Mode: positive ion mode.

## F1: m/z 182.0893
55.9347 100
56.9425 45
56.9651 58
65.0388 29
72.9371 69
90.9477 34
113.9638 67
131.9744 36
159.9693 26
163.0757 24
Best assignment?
Ion formula C10H13O3+; adduct and structure open. What was isolated is the M+1 isotope of that ion. tR 9.1 min.

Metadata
Organism or sample type: Homo sapiens
Instrument: Q Exactive
This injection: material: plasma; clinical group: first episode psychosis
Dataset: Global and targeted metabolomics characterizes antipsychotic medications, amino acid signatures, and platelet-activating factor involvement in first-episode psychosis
